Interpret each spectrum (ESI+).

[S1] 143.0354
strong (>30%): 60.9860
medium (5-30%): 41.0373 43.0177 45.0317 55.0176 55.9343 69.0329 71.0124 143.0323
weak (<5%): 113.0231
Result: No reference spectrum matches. Formula: undetermined. By mass alone: 71.0124 C3H3O2+, 55.0176 C3H3O+, 43.0177 C2H3O+. Observed at 5.9 min.

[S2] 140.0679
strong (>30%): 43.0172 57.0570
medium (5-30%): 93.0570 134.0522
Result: Ion C5H11NNaO2+, likely [M+Na]+ of C5H11NO2; structure open. This scan alone may not settle the call. Observed at 5.7 min.

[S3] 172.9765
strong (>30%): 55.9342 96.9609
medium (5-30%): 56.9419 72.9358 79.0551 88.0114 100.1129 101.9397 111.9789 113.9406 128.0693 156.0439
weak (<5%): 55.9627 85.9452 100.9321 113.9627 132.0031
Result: Reads as inorganic or metal-containing ion. Observed at 5.7 min.

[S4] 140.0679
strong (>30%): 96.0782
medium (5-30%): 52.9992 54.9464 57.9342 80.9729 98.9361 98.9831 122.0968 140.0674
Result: Ion C5H11NNaO2+, likely [M+Na]+ of C5H11NO2; structure open. This scan alone may not settle the call. Observed at 5.9 min.
Candidates for C5H11NO2 [M+Na]+, with the chance of each: Amyl nitrite, CC(C)CCON=O (21%); Isovaline, CCC(C)(N)C(=O)O (3%); VALINE, CC(C)C(N)C(=O)O (3%); something else (73%)

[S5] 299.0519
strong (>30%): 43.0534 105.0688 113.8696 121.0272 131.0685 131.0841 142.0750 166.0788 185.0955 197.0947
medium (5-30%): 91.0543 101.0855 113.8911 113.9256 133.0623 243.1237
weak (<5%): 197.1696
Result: Composition C14H12NaO6+; not identified further. This ion alone may not settle the call. Observed at 5.8 min.

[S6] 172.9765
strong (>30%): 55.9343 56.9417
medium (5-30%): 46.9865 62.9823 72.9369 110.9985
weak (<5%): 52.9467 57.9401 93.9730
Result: Reads as inorganic or metal-containing ion. Observed at 5.7 min.

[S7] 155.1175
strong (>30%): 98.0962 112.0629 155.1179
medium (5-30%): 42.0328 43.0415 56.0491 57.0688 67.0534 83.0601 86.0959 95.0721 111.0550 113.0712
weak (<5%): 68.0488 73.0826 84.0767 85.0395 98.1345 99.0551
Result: Fragments: 113.0712 C5H9N2O+, 98.0962 C6H12N+, 83.0601 C4H7N2+, 56.0491 C3H6N+. Ion C8H15N2O+, likely [M+H]+ of C8H14N2O; structure open. Observed at 5.8 min.
Candidates for C8H14N2O [M+H]+, with the chance of each: 3-methyl-4-(2-methylpropyl)-1H-imidazol-2-one, CC(C)Cc1c[nH]c(=O)n1C (15%); 1-methyl-2-(2-methylpropyl)imidazol-4-ol, CC(C)Cc1nc(O)cn1C (8%); CCCCc1c[nH]c(=O)n1C (in silico) (3%); something else (74%)

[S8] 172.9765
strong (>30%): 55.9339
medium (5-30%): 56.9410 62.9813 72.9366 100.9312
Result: Reads as inorganic or metal-containing ion. Observed at 5.7 min.

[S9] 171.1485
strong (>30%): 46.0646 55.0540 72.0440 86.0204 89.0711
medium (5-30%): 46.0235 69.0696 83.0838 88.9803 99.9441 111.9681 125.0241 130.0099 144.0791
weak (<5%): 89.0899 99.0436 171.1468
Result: Ion C9H19N2O+, likely [M+H]+ of C9H18N2O; structure open. Class: Organic carbonic acids and derivatives. This scan alone may not settle the call. Observed at 5.9 min.
Candidates for C9H18N2O [M+H]+, with the chance of each: 3-Cyclohexyl-1,1-dimethylurea, CN(C)C(=O)NC1CCCCC1 (35%); something else (65%)

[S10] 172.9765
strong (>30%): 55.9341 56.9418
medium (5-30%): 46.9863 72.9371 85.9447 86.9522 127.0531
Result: Reads as inorganic or metal-containing ion. Observed at 5.8 min.

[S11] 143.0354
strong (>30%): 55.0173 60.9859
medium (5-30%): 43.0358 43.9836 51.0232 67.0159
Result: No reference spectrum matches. Formula: undetermined. By mass alone: 55.0173 C3H3O+, 51.0232 C4H3+. Observed at 5.8 min.

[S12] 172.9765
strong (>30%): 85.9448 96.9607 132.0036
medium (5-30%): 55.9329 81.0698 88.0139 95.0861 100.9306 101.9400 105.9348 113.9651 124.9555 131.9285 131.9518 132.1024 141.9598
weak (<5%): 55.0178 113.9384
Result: Reads as inorganic or metal-containing ion. Observed at 5.9 min.

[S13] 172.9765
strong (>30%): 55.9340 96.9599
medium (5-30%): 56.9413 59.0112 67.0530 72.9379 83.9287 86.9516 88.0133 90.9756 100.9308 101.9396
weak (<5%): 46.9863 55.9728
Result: Reads as inorganic or metal-containing ion. Observed at 5.9 min.

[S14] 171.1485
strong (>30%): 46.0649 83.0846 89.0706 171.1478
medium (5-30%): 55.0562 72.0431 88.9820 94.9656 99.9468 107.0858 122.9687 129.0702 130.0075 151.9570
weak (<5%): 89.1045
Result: Ion C9H19N2O+, likely [M+H]+ of C9H18N2O; structure open. This scan alone may not settle the call. Observed at 5.9 min.
Candidates for C9H18N2O [M+H]+, with the chance of each: 3-Cyclohexyl-1,1-dimethylurea, CN(C)C(=O)NC1CCCCC1 (35%); something else (65%)

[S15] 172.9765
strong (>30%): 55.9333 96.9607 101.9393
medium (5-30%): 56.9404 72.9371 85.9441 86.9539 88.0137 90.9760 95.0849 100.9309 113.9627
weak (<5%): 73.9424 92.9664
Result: Reads as inorganic or metal-containing ion. Observed at 5.8 min.

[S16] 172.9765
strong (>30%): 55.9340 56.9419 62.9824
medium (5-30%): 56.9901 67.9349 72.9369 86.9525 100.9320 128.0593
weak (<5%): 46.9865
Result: Reads as inorganic or metal-containing ion. Observed at 5.9 min.

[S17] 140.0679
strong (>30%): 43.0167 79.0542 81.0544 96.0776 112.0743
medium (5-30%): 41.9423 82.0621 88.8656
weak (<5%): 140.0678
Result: Ion formula probably C5H11NNaO2+. This scan alone may not settle the call. Observed at 5.7 min.

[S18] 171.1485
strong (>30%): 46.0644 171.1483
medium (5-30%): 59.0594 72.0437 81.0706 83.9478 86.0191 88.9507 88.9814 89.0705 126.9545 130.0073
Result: [M+H]+ of C9H18N2O, probably 3-Cyclohexyl-1,1-dimethylurea, CN(C)C(=O)NC1CCCCC1. This scan alone may not settle the call. Observed at 5.8 min.
Candidates for C9H18N2O [M+H]+, with the chance of each: 3-Cyclohexyl-1,1-dimethylurea, CN(C)C(=O)NC1CCCCC1 (86%); something else (14%)

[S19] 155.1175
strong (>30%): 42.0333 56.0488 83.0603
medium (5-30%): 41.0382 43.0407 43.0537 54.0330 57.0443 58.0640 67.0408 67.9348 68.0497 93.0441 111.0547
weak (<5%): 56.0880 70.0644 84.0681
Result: Main product ions: 83.0603 C4H7N2+, 56.0488 C3H6N+, 42.0333 C2H4N+. Ion C8H15N2O+, likely [M+H]+ of C8H14N2O; structure open. Observed at 5.8 min.

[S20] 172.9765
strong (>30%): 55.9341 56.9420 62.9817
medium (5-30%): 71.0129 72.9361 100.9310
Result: Reads as inorganic or metal-containing ion. Observed at 5.9 min.

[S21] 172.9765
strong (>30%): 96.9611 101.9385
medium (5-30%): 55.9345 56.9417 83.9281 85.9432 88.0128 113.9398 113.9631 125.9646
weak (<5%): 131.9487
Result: Reads as inorganic or metal-containing ion. Observed at 5.7 min.

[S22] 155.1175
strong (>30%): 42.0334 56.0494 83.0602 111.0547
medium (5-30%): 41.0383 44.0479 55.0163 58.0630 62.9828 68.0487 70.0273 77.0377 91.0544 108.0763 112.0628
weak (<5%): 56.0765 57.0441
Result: Peaks explained: 111.0547 C5H7N2O+, 83.0602 C4H7N2+, 77.0377 C6H5+, 68.0487 C4H6N+, 56.0494 C3H6N+, 42.0334 C2H4N+. Ion C8H15N2O+, likely [M+H]+ of C8H14N2O; structure open. Observed at 5.8 min.

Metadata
Organism or sample type: Aspergillus section Flavi
Acquired on: Agilent Quadrupole Time-of-Flight LC/MS
Sample: extract: isopropanol:ethyl acetate (1:3) with 1% formic acid; time: 7 days; material: agar culture plugs; medium: Czapek yeast agar (CYA)
Project: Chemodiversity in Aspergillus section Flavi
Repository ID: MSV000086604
